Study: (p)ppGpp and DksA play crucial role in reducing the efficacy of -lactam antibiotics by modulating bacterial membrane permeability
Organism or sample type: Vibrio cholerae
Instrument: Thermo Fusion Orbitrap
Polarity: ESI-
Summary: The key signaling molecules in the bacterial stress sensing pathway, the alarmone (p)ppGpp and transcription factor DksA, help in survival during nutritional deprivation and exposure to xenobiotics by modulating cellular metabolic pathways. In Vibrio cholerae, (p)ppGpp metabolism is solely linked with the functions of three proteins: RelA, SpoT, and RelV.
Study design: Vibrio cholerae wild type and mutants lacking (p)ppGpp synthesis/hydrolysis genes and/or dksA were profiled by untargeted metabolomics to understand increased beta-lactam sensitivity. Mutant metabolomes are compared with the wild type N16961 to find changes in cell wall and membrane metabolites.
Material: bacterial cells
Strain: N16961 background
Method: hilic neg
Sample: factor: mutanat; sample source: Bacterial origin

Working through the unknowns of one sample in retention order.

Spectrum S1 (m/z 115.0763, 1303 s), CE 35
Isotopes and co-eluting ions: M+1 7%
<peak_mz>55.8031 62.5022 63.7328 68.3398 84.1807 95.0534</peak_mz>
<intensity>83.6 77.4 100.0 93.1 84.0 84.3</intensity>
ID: Best ion formula, uncertain: C6H11O2-. A better scan would help confirm this. Much of the strong signal is not assigned to this ion.

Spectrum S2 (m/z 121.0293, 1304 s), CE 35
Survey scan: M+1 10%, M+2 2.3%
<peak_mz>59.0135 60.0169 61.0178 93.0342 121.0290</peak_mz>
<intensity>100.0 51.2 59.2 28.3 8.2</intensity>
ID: Ion C7H5O2-, likely [M-H]- of C7H6O2; structure open.

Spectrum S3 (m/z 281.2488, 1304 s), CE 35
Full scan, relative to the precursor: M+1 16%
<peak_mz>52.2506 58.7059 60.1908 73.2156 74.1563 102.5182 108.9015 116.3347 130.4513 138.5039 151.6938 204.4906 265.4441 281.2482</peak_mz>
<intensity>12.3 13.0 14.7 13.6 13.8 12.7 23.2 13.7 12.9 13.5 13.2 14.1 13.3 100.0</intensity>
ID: Best ion formula, uncertain: C18H33O2-. A better scan would help confirm this. Much of the strong signal is not assigned to this ion.

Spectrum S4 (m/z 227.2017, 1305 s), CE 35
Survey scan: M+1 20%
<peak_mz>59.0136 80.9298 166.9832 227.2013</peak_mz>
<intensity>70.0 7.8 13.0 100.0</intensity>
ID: Ion C14H27O2-, likely [M-H]- of C14H28O2; structure open.
Assigned peaks: m/z 59.0136 C2H3O2-; m/z 227.2013 C14H27O2- precursor
Ranked candidates for C14H28O2 [M-H]-: 0.25 Dodecyl acetate, CCCCCCCCCCCCOC(C)=O; 0.03 dodecan-6-yl acetate, CCCCCCC(CCCCC)OC(C)=O; 0.03 10-methylundecyl acetate, CC(=O)OCCCCCCCCCC(C)C; 0.69 other

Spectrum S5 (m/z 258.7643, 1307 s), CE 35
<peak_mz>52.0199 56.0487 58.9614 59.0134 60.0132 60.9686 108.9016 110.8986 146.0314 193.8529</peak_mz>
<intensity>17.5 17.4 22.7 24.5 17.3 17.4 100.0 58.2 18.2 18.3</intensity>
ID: Likely inorganic or metal-containing ion. A better scan would help confirm this.

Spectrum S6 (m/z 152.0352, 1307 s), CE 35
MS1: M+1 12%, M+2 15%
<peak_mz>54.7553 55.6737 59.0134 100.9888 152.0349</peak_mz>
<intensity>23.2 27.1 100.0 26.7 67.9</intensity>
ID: Ion C7H6NO3-, likely [M-H]- of C7H7NO3; structure open. A better scan would help confirm this.
Assigned peaks: m/z 59.0134 C2H3O2- loss of C5H3NO; m/z 152.0349 C7H6NO3- precursor
Ranked candidates for C7H7NO3 [M-H]-: 0.22 4-nitro-m-cresol, Cc1cc(O)ccc1[N+](=O)[O-]; 0.04 6-nitrotricyclo[2.2.1.01,4]heptan-2-one, O=C1CC23CC([N+](=O)[O-])C12C3; 0.74 other

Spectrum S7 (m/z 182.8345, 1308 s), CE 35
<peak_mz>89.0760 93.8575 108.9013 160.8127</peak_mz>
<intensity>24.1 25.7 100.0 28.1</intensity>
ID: Likely inorganic or metal-containing ion.

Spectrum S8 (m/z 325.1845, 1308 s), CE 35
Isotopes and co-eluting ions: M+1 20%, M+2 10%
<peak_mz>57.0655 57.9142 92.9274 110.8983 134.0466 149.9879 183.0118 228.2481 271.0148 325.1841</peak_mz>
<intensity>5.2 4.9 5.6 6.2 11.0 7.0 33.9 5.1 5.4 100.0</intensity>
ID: Best ion formula, uncertain: C18H29O3S-. A better scan would help confirm this.
